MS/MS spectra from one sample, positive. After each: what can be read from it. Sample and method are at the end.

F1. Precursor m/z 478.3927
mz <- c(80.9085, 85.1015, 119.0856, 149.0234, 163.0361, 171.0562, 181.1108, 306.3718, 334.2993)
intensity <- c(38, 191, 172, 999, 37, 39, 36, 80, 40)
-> By mass alone: 119.0856 C9H11+, 85.1015 C6H13+. Ranked ion formulas (unconfirmed): C26H56NO4S+ (score 0.18, explains 66%). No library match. Observed at 403 s.

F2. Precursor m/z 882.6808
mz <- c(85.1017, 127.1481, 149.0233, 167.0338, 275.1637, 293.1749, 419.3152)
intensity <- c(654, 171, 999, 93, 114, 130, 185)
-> By mass alone: 127.1481 C9H19+, 85.1017 C6H13+. No formula scored well. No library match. Observed at 385 s.

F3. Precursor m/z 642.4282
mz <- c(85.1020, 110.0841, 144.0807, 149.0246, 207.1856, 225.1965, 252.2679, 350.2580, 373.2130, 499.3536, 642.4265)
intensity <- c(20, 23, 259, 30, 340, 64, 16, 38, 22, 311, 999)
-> By mass alone: 144.0807 C10H10N+, 85.1020 C6H13+. No formula scored well. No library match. Observed at 384 s.

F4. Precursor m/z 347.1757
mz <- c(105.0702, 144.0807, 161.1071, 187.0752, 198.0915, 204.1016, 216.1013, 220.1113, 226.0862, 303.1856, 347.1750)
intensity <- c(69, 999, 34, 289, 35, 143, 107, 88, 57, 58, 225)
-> Likely formula C22H22N2O2 ([M+H]+, ion C22H23N2O2+). Estimated probability 0.82. Observed at 383 s.
Assigned peaks: 347.1750 precursor; 303.1856 C21H23N2+ (loss of CO2); 226.0862 C14H12NO2+; 220.1113 C16H14N+; 216.1013 C13H14NO2+; 204.1016 C12H14NO2+; 187.0752 C12H11O2+; 144.0807 C10H10N+; 105.0702 C8H9+
Possible structures for C22H22N2O2 [M+H]+ (probability): 13% O=C(Cc1ccc(C(=O)C2CC2)cc1)NCCc1c[nH]c2ccccc12 (in silico); 3% COC1CC(C(=O)NCCc2c[nH]c3ccccc23)=Cc2ccccc21 (in silico); 84% none of these

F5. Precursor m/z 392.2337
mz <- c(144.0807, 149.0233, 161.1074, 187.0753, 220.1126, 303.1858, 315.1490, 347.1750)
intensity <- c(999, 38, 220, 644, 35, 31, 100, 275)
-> Likely formula C24H29N3O2 ([M+H]+, ion C24H30N3O2+). This scan alone may not settle the call. Estimated probability 0.71. Observed at 387 s.
Assigned peaks: 347.1750 C22H23N2O2+ (loss of C2H7N); 315.1490 C21H19N2O+ (loss of C3H11NO); 187.0753 C12H11O2+; 161.1074 C10H13N2+; 144.0807 C10H10N+

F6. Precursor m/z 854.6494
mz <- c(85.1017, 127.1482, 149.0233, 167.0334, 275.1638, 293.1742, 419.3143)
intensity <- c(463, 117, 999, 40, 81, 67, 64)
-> Tentative composition C52H88NO8+. Another ion of the same compound would help confirm this. Estimated probability 0.67. Observed at 399 s.
Assigned peaks: 419.3143 C26H43O4+; 293.1742 C17H25O4+; 275.1638 C17H23O3+; 149.0233 C8H5O3+; 127.1482 C9H19+; 85.1017 C6H13+

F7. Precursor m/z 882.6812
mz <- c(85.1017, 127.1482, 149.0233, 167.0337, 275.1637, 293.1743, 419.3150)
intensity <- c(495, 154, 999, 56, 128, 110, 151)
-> By mass alone: 127.1482 C9H19+, 85.1017 C6H13+. No formula scored well. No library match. Observed at 406 s.

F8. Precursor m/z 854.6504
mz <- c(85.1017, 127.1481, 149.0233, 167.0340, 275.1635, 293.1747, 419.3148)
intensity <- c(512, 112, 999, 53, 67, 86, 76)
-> Likely formula C26H42O4 ([2M+NH4]+, ion C52H88NO8+). Likely class: Benzene and substituted derivatives. Another ion of the same compound would help confirm this. Estimated probability 0.82. Observed at 406 s.
Assigned peaks: 419.3148 C26H43O4+; 293.1747 C17H25O4+; 275.1635 C17H23O3+; 167.0340 C8H7O4+; 149.0233 C8H5O3+; 127.1481 C9H19+; 85.1017 C6H13+

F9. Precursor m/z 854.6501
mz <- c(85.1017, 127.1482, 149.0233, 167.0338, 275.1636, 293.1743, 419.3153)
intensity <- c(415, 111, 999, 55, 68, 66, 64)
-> Likely formula C26H42O4 ([2M+NH4]+, ion C52H88NO8+). Likely class: Benzene and substituted derivatives. Another ion of the same compound would help confirm this. Estimated probability 0.77. Observed at 394 s.
Assigned peaks: 419.3153 C26H43O4+; 293.1743 C17H25O4+; 275.1636 C17H23O3+; 167.0338 C8H7O4+; 149.0233 C8H5O3+; 127.1482 C9H19+; 85.1017 C6H13+

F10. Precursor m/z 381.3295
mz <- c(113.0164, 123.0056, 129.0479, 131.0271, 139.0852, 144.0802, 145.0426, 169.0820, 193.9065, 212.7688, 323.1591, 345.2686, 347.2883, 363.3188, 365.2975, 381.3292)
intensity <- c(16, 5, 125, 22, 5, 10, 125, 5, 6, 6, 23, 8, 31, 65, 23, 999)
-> Precursor loses H2O to 363.3188. By mass alone: 144.0802 C10H10N+. No formula scored well. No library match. Observed at 390 s.

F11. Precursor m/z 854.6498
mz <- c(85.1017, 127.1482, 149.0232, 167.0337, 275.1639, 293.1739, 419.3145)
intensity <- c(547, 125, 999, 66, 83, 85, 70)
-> Likely formula C26H42O4 ([2M+NH4]+, ion C52H88NO8+). Another ion of the same compound would help confirm this. Estimated probability 0.77. Observed at 387 s.
Assigned peaks: 419.3145 C26H43O4+; 293.1739 C17H25O4+; 275.1639 C17H23O3+; 167.0337 C8H7O4+; 149.0232 C8H5O3+; 127.1482 C9H19+; 85.1017 C6H13+

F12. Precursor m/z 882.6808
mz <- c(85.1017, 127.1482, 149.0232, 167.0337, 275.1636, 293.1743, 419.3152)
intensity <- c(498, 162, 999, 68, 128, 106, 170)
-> By mass alone: 127.1482 C9H19+, 85.1017 C6H13+. No formula scored well. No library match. Observed at 395 s.

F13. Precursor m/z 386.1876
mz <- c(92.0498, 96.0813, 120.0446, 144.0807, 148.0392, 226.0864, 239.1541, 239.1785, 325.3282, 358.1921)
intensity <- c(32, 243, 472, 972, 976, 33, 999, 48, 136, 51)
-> Likely formula C24H23N3O2 ([M+H]+, ion C24H24N3O2+). This scan alone may not settle the call. Estimated probability 0.86. Observed at 386 s.
Assigned peaks: 358.1921 C23H24N3O+ (loss of CO); 239.1541 C16H19N2+; 148.0392 C8H6NO2+; 144.0807 C10H10N+; 120.0446 C7H6NO+; 96.0813 C6H10N+
Possible structures for C24H23N3O2 [M+H]+ (probability): 8% CC(=O)N(CC(=O)NCCc1c[nH]c2ccccc12)c1cccc2ccccc12 (in silico); 3% O=C(Cn1cc(C(=O)C2CC2)c2ccccc21)NCCc1c[nH]c2ccccc12; 89% none of these

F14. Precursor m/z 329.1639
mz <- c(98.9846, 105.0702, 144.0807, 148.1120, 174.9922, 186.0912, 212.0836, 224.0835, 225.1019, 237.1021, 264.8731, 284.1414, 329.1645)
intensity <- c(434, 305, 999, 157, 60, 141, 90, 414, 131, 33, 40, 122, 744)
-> Tentative composition C22H21N2O+. Estimated probability 0.61. Observed at 396 s.
Assigned peaks: 329.1645 precursor; 225.1019 C14H13N2O+; 186.0912 C12H12NO+; 148.1120 C10H14N+; 144.0807 C10H10N+; 105.0702 C8H9+

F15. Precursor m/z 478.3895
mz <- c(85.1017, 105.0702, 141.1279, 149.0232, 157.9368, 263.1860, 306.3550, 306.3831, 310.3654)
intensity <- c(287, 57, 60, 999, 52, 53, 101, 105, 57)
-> Ion formula C29H52NO4+; adduct and structure open. Likely class: Benzene and substituted derivatives. This scan alone may not settle the call. Estimated probability 0.96. Observed at 400 s.
Assigned peaks: 149.0232 C8H5O3+; 141.1279 C9H17O+; 105.0702 C8H9+; 85.1017 C6H13+

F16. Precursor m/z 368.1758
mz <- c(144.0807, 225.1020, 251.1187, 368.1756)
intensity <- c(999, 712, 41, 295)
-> Likely formula C24H21N3O ([M+H]+, ion C24H22N3O+). Estimated probability 0.76. Observed at 397 s.
Assigned peaks: 368.1756 precursor; 251.1187 C16H15N2O+; 225.1020 C14H13N2O+; 144.0807 C10H10N+

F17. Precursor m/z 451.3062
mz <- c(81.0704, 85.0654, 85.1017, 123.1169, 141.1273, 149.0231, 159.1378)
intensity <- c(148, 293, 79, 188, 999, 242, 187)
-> Ranked ion formulas (unconfirmed): C26H43O6+ (score 0.88, explains 83%). Top candidate: [M+H]+ of C26H42O6. Under C26H43O6+: main product ions: 159.1378 C9H19O2+, 149.0231 C8H5O3+, 141.1273 C9H17O+, 123.1169 C9H15+, 85.1017 C6H13+, 85.0654 C5H9O+, 81.0704 C6H9+. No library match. Observed at 408 s.

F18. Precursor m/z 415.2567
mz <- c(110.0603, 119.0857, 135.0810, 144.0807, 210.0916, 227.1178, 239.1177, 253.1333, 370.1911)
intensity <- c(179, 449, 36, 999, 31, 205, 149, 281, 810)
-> By mass alone: 144.0807 C10H10N+, 119.0857 C9H11+, 110.0603 C6H8NO+. No formula scored well. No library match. Observed at 385 s.

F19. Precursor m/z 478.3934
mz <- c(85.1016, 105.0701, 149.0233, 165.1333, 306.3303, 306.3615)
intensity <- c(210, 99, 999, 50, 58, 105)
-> By mass alone: 105.0701 C8H9+, 85.1016 C6H13+. No formula scored well. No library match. Observed at 398 s.

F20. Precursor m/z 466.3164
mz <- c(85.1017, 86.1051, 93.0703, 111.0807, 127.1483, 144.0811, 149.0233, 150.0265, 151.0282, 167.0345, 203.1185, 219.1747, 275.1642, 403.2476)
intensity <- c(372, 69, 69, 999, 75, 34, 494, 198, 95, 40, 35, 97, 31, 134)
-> Tentative composition C26H44NO6+. Estimated probability 0.70. Observed at 409 s.
Assigned peaks: 403.2476 C24H35O5+ (loss of C2H9NO); 219.1747 C15H23O+; 167.0345 C8H7O4+; 149.0233 C8H5O3+; 127.1483 C9H19+; 111.0807 C7H11O+; 93.0703 C7H9+; 85.1017 C6H13+

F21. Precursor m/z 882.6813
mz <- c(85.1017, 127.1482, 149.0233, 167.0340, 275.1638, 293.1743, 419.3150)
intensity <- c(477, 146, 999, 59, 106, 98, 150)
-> By mass alone: 127.1482 C9H19+, 85.1017 C6H13+. No formula scored well. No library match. Observed at 401 s.

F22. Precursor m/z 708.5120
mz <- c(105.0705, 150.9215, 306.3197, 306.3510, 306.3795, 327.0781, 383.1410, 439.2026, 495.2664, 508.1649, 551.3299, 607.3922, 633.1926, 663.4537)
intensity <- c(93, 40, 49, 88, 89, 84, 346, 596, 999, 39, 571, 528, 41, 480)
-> Precursor loses C2H7N to 663.4537. By mass alone: 105.0705 C8H9+. Ranked ion formulas (unconfirmed): C44H71NO4P+ (score 0.14, explains 78%). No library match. Observed at 406 s.

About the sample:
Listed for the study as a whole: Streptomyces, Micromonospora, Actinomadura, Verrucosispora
Acquired on: Q Exactive
This injection: strain: PTE-083; method: Q Exactive, C18, positive mode; material: bacterial culture crude extract; extract: ethyl acetate; time: 7 days; medium: medium A1
Data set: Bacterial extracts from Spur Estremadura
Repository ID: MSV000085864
